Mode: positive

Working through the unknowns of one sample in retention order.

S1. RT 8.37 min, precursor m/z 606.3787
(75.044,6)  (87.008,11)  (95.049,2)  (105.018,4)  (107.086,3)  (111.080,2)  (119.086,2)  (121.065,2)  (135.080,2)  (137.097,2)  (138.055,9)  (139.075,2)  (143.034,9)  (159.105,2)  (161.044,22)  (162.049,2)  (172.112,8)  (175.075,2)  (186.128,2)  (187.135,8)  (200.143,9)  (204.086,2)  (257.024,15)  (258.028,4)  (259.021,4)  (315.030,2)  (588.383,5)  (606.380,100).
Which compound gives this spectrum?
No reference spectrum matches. No confident formula. By mass alone: 172.112 C12H14N+, 161.044 C6H9O5+, 138.055 C7H8NO2+, 137.097 C9H13O+, 135.080 C9H11O+, 121.065 C8H9O+, 119.086 C9H11+, 111.080 C7H11O+, 107.086 C8H11+, 105.018 C3H5O4+, 95.049 C6H7O+, 87.008 C3H3O3+, 75.044 C3H7O2+.

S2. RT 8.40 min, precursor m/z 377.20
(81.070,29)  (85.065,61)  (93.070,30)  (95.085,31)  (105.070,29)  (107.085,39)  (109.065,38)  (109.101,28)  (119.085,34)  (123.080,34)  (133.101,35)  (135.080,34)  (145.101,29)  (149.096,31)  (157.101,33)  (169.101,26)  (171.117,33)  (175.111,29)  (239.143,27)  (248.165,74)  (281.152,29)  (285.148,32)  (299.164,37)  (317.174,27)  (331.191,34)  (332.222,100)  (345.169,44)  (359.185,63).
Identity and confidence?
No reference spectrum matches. No confident formula. By mass alone: 171.117 C13H15+, 169.101 C13H13+, 157.101 C12H13+, 135.080 C9H11O+, 123.080 C8H11O+, 119.085 C9H11+, 109.101 C8H13+, 109.065 C7H9O+, 107.085 C8H11+, 105.070 C8H9+, 95.085 C7H11+, 93.070 C7H9+, 85.065 C5H9O+, 81.070 C6H9+.

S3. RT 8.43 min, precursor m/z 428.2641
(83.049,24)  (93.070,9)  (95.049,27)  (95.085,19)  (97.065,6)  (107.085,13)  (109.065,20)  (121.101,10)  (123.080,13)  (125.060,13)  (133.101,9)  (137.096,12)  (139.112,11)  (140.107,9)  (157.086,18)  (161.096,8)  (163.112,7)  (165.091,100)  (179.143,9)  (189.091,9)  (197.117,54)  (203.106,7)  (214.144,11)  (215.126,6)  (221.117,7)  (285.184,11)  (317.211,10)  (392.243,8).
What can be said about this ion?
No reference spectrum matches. No confident formula. By mass alone: 163.112 C11H15O+, 157.086 C8H13O3+, 140.107 C8H14NO+, 139.112 C9H15O+, 137.096 C9H13O+, 125.060 C7H9O2+, 123.080 C8H11O+, 121.101 C9H13+, 109.065 C7H9O+, 107.085 C8H11+, 97.065 C6H9O+, 95.085 C7H11+, 95.049 C6H7O+, 93.070 C7H9+, 83.049 C5H7O+.

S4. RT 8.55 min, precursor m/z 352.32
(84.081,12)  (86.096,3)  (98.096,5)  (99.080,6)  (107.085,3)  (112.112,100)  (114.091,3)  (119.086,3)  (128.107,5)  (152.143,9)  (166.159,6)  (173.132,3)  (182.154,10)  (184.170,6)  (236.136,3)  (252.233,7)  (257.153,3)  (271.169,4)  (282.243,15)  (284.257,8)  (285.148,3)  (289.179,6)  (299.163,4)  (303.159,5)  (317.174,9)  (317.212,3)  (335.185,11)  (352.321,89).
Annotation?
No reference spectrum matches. No confident formula. By mass alone: 166.159 C11H20N+, 152.143 C10H18N+, 112.112 C7H14N+, 99.080 C6H11O+, 84.081 C5H10N+.

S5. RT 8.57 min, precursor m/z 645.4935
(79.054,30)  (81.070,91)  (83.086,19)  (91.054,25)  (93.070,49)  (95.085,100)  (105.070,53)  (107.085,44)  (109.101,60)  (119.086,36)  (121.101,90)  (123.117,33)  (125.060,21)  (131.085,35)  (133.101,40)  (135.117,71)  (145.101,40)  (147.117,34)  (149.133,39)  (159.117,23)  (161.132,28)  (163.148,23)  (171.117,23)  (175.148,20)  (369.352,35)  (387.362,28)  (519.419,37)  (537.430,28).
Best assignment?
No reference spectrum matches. No confident formula. By mass alone: 171.117 C13H15+, 163.148 C12H19+, 161.132 C12H17+, 159.117 C12H15+, 149.133 C11H17+, 147.117 C11H15+, 135.117 C10H15+, 131.085 C10H11+, 125.060 C7H9O2+, 123.117 C9H15+, 121.101 C9H13+, 119.086 C9H11+, 109.101 C8H13+, 107.085 C8H11+, 105.070 C8H9+, 95.085 C7H11+, 93.070 C7H9+, 91.054 C7H7+, 83.086 C6H11+, 81.070 C6H9+, 79.054 C6H7+.

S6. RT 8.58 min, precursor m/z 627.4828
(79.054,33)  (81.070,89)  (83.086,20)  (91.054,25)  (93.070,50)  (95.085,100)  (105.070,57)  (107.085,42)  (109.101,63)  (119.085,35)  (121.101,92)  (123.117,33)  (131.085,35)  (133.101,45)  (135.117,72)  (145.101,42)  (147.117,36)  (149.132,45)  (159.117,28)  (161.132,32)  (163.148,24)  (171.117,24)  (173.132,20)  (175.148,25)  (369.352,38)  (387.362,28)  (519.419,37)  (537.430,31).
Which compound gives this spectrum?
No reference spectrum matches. No confident formula. By mass alone: 173.132 C13H17+, 171.117 C13H15+, 163.148 C12H19+, 161.132 C12H17+, 159.117 C12H15+, 149.132 C11H17+, 147.117 C11H15+, 135.117 C10H15+, 131.085 C10H11+, 123.117 C9H15+, 121.101 C9H13+, 119.085 C9H11+, 109.101 C8H13+, 107.085 C8H11+, 105.070 C8H9+, 95.085 C7H11+, 93.070 C7H9+, 91.054 C7H7+, 83.086 C6H11+, 81.070 C6H9+, 79.054 C6H7+.

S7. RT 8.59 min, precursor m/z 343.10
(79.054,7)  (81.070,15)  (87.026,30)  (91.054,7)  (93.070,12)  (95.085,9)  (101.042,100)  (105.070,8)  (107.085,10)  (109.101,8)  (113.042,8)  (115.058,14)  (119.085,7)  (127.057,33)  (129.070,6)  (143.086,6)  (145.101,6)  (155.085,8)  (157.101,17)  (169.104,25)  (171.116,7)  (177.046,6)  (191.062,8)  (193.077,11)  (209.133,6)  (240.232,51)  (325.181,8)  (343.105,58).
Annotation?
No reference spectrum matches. No confident formula. By mass alone: 171.116 C13H15+, 157.101 C12H13+, 155.085 C12H11+, 143.086 C11H11+, 129.070 C10H9+, 119.085 C9H11+, 109.101 C8H13+, 107.085 C8H11+, 105.070 C8H9+, 95.085 C7H11+, 93.070 C7H9+, 91.054 C7H7+, 81.070 C6H9+, 79.054 C6H7+.

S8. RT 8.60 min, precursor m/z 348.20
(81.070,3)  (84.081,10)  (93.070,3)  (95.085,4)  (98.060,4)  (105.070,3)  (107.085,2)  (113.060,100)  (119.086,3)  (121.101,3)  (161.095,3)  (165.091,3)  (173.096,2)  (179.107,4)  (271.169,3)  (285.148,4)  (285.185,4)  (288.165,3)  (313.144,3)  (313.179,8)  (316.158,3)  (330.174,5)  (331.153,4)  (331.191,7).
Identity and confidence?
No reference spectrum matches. No confident formula. By mass alone: 113.060 C6H9O2+, 84.081 C5H10N+.

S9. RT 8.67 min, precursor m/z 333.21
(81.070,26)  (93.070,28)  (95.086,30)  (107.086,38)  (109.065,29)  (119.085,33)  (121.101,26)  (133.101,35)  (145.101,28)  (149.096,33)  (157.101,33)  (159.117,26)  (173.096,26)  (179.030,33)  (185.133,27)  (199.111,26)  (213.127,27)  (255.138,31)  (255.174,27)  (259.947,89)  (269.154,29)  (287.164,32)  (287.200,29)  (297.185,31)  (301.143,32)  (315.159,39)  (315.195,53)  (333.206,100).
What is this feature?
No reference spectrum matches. No confident formula. By mass alone: 159.117 C12H15+, 157.101 C12H13+, 121.101 C9H13+, 119.085 C9H11+, 109.065 C7H9O+, 107.086 C8H11+, 95.086 C7H11+, 93.070 C7H9+, 81.070 C6H9+.

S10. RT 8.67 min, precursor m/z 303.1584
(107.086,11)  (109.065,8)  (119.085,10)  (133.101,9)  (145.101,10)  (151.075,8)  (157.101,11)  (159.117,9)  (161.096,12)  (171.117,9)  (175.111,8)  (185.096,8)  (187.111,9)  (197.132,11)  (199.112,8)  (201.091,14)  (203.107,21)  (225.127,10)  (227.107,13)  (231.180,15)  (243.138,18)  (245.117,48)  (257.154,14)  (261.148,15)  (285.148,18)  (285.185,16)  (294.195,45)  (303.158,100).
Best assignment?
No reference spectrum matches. No confident formula. By mass alone: 171.117 C13H15+, 159.117 C12H15+, 157.101 C12H13+, 151.075 C9H11O2+, 119.085 C9H11+, 109.065 C7H9O+, 107.086 C8H11+.

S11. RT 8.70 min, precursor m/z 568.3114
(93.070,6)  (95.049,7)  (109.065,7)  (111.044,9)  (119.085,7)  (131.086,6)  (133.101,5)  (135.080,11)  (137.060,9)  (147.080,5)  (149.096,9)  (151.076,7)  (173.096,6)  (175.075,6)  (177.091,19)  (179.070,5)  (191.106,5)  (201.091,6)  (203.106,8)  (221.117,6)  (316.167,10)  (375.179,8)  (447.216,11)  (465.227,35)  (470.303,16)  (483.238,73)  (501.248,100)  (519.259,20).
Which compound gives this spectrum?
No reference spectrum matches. No confident formula. By mass alone: 151.076 C9H11O2+, 149.096 C10H13O+, 135.080 C9H11O+, 131.086 C10H11+, 119.085 C9H11+, 111.044 C6H7O2+, 109.065 C7H9O+, 95.049 C6H7O+, 93.070 C7H9+.

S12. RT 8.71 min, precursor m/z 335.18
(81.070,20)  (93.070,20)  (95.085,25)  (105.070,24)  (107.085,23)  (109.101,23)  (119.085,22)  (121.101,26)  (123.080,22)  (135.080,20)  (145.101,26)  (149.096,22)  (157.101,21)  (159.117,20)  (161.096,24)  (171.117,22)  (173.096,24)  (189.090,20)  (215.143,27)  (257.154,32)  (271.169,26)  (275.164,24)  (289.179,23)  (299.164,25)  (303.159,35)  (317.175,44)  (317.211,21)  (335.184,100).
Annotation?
Likely calcium adduct ion: CaC14H33NO3S+.

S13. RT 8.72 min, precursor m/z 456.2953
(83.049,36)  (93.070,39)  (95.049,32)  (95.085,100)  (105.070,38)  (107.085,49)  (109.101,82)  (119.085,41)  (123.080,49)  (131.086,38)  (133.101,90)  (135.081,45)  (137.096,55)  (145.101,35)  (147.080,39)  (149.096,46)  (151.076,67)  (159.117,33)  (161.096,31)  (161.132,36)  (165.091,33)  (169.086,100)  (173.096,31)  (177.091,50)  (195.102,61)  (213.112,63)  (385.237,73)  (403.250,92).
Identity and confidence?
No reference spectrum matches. No confident formula. By mass alone: 169.086 C9H13O3+, 165.091 C10H13O2+, 161.132 C12H17+, 159.117 C12H15+, 151.076 C9H11O2+, 149.096 C10H13O+, 137.096 C9H13O+, 135.081 C9H11O+, 131.086 C10H11+, 123.080 C8H11O+, 119.085 C9H11+, 109.101 C8H13+, 107.085 C8H11+, 105.070 C8H9+, 95.085 C7H11+, 95.049 C6H7O+, 93.070 C7H9+, 83.049 C5H7O+.

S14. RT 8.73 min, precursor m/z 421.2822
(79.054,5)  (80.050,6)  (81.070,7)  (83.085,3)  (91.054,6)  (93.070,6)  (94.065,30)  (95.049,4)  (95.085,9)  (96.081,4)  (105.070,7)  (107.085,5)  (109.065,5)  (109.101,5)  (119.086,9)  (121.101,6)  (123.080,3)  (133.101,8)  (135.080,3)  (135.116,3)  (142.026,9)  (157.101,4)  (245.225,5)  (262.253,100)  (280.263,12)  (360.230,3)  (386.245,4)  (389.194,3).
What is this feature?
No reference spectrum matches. No confident formula. By mass alone: 121.101 C9H13+, 119.086 C9H11+, 109.065 C7H9O+, 107.085 C8H11+, 105.070 C8H9+, 95.085 C7H11+, 94.065 C6H8N+, 93.070 C7H9+, 91.054 C7H7+, 81.070 C6H9+, 80.050 C5H6N+, 79.054 C6H7+.

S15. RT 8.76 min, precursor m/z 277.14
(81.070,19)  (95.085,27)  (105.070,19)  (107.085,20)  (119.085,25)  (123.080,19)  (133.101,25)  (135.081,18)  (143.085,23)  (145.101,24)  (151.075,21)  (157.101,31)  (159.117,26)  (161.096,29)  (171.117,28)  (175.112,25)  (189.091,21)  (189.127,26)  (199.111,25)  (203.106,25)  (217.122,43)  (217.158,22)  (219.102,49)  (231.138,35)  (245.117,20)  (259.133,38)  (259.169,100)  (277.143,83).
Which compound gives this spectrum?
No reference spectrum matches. No confident formula. By mass alone: 135.081 C9H11O+, 123.080 C8H11O+, 119.085 C9H11+, 107.085 C8H11+, 105.070 C8H9+, 95.085 C7H11+, 81.070 C6H9+.

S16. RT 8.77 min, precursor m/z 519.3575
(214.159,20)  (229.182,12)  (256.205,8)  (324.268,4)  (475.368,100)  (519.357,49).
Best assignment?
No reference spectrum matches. No confident formula.

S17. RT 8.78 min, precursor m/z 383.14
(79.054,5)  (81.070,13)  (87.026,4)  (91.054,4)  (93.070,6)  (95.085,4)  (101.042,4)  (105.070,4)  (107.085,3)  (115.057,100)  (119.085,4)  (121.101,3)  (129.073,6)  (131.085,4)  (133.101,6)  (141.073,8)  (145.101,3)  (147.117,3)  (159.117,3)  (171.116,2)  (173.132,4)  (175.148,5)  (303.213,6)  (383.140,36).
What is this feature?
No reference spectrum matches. No confident formula. By mass alone: 93.070 C7H9+, 81.070 C6H9+.

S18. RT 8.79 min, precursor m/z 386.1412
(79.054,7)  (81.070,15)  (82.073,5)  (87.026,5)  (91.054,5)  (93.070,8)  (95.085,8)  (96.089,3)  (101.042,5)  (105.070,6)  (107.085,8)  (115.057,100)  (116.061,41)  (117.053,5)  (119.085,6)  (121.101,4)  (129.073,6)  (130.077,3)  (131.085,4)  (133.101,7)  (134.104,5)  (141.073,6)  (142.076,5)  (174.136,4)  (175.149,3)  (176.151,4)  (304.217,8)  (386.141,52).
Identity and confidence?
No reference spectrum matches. No confident formula. By mass alone: 119.085 C9H11+, 107.085 C8H11+, 105.070 C8H9+, 95.085 C7H11+, 93.070 C7H9+, 81.070 C6H9+, 79.054 C6H7+.

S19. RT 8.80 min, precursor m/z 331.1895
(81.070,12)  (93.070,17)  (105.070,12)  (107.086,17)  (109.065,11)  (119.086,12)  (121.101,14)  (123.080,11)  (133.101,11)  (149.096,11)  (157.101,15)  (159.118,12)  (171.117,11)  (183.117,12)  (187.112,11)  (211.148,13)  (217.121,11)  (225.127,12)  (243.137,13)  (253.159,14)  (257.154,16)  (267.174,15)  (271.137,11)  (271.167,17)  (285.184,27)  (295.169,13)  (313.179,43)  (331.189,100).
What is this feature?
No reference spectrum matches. No confident formula. By mass alone: 171.117 C13H15+, 157.101 C12H13+, 149.096 C10H13O+, 123.080 C8H11O+, 121.101 C9H13+, 119.086 C9H11+, 109.065 C7H9O+, 107.086 C8H11+, 105.070 C8H9+, 93.070 C7H9+, 81.070 C6H9+.
